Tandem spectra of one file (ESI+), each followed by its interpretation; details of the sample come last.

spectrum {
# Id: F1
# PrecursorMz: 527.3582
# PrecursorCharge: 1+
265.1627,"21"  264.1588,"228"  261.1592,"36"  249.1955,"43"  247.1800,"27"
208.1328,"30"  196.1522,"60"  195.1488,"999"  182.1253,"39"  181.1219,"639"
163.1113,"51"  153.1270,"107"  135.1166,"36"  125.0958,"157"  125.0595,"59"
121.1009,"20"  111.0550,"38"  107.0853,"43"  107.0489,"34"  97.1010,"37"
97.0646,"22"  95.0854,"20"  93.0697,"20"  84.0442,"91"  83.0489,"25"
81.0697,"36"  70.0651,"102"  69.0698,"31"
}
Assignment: By mass alone: 153.1270 C10H17O+, 125.0958 C8H13O+, 125.0595 C7H9O2+, 84.0442 C4H6NO+, 70.0651 C4H8N+. Ranked ion formulas (unconfirmed): C30H47N4O4+ 0.30. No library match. Elutes at 410 s.

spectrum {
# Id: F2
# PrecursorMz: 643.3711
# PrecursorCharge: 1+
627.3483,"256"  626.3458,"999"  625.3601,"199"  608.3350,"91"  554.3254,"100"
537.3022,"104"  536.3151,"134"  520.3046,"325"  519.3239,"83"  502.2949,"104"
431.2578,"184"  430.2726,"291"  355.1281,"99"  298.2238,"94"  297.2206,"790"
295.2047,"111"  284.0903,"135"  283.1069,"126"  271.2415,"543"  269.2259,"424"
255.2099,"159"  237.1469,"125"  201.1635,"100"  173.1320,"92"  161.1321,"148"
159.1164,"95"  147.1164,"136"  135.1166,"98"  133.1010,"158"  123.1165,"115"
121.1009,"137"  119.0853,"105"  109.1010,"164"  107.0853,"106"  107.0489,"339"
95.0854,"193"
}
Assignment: Mass differences fit NH3 to 626.3458, H2O to 625.3601. By mass alone: 161.1321 C12H17+, 133.1010 C10H13+, 109.1010 C8H13+, 107.0489 C7H7O+, 95.0854 C7H11+. Ranked ion formulas (unconfirmed): C39H51N2O6+ 0.44; C31H55N4O8S+ 0.30; C37H52N2NaO6+ 0.14. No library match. Elutes at 416 s.

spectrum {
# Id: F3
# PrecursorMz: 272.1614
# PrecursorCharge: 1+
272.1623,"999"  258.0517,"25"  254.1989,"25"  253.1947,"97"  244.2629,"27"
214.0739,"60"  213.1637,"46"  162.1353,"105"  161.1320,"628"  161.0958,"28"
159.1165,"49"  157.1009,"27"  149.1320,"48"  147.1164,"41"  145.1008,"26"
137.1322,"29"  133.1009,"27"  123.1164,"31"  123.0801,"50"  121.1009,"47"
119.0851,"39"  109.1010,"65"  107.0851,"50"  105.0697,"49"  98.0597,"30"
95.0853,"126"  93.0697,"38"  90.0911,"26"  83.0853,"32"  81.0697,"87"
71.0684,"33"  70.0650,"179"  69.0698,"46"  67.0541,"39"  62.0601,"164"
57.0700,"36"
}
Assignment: Likely formula C15H23NO2 ([M+Na]+, ion C15H23NNaO2+). Confidence 0.72. Elutes at 410 s.

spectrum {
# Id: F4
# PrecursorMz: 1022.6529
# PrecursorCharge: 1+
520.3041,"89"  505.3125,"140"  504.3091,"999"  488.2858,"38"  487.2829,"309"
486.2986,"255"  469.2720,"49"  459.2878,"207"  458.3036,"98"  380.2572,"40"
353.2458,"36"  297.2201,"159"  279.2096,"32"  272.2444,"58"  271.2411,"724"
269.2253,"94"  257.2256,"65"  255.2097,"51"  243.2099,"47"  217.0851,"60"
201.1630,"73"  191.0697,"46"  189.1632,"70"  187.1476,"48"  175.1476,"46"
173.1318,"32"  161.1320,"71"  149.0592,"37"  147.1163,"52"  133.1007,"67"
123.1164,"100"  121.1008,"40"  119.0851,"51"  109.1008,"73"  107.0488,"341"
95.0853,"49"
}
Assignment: By mass alone: 161.1320 C12H17+, 133.1007 C10H13+, 123.1164 C9H15+, 109.1008 C8H13+, 107.0488 C7H7O+. No confident formula. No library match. Elutes at 418 s.

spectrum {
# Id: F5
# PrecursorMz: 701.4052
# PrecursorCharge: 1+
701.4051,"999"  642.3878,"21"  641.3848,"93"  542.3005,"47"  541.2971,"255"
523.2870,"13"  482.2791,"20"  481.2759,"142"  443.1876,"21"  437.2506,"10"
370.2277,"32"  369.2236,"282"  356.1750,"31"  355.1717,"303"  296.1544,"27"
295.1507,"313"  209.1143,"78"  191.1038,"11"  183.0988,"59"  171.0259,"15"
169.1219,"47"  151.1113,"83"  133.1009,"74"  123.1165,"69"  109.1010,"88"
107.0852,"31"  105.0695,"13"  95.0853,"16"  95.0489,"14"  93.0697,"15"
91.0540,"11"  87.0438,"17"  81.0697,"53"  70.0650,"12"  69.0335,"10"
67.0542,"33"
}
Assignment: Mass differences fit C2H4O2 to 641.3848. By mass alone: 151.1113 C10H15O+, 133.1009 C10H13+, 123.1165 C9H15+, 109.1010 C8H13+, 81.0697 C6H9+. No confident formula. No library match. Elutes at 415 s.

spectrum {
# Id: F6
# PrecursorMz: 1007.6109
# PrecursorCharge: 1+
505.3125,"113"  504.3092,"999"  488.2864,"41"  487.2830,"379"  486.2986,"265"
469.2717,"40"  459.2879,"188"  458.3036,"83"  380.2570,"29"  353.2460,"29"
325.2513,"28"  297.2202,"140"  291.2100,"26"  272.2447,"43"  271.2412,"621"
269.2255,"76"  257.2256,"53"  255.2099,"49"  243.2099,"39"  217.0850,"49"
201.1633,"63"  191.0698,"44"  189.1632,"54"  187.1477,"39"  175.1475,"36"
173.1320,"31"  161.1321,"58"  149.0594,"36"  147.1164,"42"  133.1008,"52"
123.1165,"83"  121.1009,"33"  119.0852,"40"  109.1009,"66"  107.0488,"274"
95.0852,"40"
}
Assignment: Possibly a dimer of the ion at 504.3092. By mass alone: 161.1321 C12H17+, 133.1008 C10H13+, 123.1165 C9H15+, 109.1009 C8H13+, 107.0488 C7H7O+. No confident formula. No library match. Elutes at 417 s.

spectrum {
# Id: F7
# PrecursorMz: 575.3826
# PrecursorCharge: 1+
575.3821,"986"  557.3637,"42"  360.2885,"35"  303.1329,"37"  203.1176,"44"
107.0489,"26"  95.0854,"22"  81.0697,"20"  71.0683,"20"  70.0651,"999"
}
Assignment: Ion formula probably C36H51N2O4+. Confidence 0.51. Elutes at 415 s.

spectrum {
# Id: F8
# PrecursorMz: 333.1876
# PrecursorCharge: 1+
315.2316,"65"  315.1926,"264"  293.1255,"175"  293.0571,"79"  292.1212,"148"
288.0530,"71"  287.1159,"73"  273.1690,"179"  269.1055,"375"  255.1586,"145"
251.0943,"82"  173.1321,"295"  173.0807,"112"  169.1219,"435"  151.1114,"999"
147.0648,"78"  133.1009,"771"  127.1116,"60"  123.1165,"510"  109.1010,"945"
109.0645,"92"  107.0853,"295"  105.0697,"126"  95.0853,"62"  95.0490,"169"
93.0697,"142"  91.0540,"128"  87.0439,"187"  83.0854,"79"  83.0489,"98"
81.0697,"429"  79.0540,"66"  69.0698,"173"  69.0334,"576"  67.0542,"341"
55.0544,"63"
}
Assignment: Ion formula probably C19H26NO4+. The selected precursor is its M+1 isotope peak. Confidence 0.70. Elutes at 400 s.

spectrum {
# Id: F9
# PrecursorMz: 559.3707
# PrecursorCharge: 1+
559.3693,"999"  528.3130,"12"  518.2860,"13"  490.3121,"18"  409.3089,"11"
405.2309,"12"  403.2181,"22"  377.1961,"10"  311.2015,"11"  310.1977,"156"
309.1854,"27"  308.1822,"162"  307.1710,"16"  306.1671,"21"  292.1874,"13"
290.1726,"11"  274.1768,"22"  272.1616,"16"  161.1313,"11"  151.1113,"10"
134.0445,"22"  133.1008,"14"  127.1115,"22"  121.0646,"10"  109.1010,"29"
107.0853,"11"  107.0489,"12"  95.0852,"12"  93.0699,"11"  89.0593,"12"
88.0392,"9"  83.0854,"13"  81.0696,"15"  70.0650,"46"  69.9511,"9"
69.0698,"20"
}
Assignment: By mass alone: 127.1115 C8H15O+, 109.1010 C8H13+, 81.0696 C6H9+, 70.0650 C4H8N+, 69.0698 C5H9+. No confident formula. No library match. Elutes at 404 s.

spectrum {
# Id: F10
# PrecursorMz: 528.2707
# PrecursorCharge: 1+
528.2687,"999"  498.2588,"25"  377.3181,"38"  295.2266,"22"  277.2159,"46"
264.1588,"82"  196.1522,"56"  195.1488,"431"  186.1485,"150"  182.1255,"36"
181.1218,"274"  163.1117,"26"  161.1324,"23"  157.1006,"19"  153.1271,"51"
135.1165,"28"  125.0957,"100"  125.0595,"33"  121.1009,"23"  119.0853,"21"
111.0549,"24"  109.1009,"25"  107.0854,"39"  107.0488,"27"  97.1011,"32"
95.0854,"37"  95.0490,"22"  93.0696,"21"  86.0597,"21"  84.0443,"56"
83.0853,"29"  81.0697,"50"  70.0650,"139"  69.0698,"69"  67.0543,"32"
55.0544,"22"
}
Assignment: By mass alone: 153.1271 C10H17O+, 125.0957 C8H13O+, 84.0443 C4H6NO+, 70.0650 C4H8N+, 69.0698 C5H9+. No confident formula. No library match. Elutes at 408 s.

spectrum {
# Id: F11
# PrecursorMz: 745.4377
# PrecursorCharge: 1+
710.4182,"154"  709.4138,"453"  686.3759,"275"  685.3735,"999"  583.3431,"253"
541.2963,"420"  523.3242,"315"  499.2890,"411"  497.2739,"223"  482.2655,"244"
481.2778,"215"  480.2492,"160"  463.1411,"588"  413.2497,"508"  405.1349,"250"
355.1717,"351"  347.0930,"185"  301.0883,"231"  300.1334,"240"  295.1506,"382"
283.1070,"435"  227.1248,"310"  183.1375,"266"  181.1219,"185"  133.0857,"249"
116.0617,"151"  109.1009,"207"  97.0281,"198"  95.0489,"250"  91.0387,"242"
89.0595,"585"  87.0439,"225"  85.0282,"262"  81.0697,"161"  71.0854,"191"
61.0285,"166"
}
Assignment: Likely formula C39H60N4O10 ([M+H]+, ion C39H61N4O10+). This scan alone may not settle the call. Confidence 0.73. Elutes at 408 s.

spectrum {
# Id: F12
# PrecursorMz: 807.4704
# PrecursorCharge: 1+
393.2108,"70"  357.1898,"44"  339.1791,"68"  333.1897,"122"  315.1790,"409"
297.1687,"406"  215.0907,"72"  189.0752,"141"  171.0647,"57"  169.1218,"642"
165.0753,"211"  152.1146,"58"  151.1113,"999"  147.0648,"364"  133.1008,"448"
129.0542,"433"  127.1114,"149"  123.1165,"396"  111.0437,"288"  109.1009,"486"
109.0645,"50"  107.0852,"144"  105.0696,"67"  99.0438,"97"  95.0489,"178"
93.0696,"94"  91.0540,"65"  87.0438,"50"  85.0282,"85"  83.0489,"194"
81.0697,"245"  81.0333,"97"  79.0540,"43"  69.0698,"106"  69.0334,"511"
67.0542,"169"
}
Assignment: By mass alone: 169.1218 C10H17O2+, 151.1113 C10H15O+, 133.1008 C10H13+, 109.1009 C8H13+, 69.0334 C4H5O+. No confident formula. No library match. Elutes at 409 s.

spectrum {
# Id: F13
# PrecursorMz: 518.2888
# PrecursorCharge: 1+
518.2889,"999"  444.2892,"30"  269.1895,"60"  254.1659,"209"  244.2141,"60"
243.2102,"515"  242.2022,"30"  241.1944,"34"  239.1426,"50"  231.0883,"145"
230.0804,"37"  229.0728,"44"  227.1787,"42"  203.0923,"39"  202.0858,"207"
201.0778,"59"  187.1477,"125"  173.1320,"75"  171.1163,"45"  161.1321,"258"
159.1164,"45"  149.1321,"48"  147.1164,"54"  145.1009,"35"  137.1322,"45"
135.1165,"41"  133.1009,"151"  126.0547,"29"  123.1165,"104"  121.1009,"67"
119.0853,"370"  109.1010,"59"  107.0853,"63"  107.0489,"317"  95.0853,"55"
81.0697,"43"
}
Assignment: Likely formula C32H39NO5 ([M+H]+, ion C32H40NO5+). This scan alone may not settle the call. Confidence 0.91. Elutes at 407 s.
Ranked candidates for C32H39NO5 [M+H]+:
- C=CC1(C)C=C(C)C2C3C(Oc4ccc(cc4)CC4(O)NC(=O)C5(OC45)C(=O)C31)C1C(C)CC(C)CC21C (0.17)
- something else (0.83)

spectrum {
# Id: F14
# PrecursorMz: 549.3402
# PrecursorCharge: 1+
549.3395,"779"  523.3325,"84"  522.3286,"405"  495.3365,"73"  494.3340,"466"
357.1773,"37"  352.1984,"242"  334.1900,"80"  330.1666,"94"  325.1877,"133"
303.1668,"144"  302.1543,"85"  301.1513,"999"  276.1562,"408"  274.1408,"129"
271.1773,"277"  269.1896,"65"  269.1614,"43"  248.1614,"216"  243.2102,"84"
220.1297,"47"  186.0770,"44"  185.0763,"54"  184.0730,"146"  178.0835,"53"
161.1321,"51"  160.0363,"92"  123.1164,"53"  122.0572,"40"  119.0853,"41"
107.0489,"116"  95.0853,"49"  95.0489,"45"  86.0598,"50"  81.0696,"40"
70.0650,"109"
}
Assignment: Mass differences fit HCN to 522.3286. By mass alone: 161.1321 C12H17+, 123.1164 C9H15+, 107.0489 C7H7O+, 86.0598 C4H8NO+, 70.0650 C4H8N+. No confident formula. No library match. Elutes at 411 s.

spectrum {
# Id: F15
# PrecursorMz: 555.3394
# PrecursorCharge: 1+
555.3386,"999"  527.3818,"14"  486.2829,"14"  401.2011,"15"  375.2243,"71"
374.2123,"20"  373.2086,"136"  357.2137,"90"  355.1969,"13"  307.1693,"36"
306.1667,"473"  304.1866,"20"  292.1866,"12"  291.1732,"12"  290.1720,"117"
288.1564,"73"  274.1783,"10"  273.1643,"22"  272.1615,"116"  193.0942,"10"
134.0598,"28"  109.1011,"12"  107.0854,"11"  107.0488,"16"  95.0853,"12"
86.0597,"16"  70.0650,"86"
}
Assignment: Fragment formulas: 373.2086 C19H30N2NaO4+, 306.1667 C15H25NNaO4+, 290.1720 C15H25NNaO3+, 272.1615 C15H23NNaO2+. Ion formula probably C30H48N2NaO6+. Confidence 0.63. Elutes at 403 s.

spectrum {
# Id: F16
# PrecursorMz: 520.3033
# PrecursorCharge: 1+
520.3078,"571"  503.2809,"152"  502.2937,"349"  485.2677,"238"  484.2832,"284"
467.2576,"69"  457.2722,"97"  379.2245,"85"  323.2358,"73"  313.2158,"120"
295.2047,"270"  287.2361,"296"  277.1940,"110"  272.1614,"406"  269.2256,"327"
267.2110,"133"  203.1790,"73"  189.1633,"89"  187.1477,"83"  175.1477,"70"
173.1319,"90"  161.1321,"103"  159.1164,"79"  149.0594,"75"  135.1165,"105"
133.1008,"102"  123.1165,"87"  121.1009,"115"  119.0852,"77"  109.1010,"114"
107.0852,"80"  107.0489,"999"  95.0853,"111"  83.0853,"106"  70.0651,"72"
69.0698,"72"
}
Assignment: Mass differences fit H2O to 502.2937, H2O + NH3 to 485.2677, 2 H2O to 484.2832. Ranked ion formulas (unconfirmed): C32H42NO5+ 0.84. Under C32H42NO5+: main product ions: 502.2937 C32H40NO4+, 269.2256 C20H29+, 107.0489 C7H7O+. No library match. Elutes at 418 s.

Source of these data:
Study organism: Alternaria
MS platform: Q Exactive
Preparation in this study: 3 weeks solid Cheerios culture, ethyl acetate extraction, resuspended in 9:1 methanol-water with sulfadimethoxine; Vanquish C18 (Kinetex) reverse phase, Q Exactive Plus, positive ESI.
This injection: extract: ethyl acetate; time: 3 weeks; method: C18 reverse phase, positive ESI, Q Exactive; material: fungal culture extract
Data set: Chemical and Genetic Fungal Diversity
